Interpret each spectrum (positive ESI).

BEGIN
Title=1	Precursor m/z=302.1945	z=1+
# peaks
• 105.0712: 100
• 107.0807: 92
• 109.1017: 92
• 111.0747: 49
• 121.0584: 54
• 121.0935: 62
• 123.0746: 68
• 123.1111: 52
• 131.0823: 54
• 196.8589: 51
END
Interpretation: Small ions: 109.1017 C8H13+, 107.0807 C3H11N2O2+. Formula: undetermined. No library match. Eluted at 1587 s.

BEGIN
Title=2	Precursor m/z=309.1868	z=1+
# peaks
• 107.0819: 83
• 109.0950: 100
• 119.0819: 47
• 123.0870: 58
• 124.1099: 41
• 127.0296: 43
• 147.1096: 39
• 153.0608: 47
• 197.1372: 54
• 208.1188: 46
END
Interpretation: Formula: undetermined. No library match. Eluted at 1614 s.

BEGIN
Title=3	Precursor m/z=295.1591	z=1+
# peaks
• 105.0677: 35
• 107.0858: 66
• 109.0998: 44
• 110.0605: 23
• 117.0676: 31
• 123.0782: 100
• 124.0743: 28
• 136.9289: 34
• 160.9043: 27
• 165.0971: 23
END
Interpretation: Small ions: 110.0605 C6H8NO+, 107.0858 C8H11+. Formula: undetermined. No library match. Eluted at 1631 s.

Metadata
Listed for the study as a whole: rat, mouse
Acquired on: 6530 QTOF/MS
Preparation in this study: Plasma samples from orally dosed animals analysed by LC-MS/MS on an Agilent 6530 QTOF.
Run details: material: plasma
Dataset: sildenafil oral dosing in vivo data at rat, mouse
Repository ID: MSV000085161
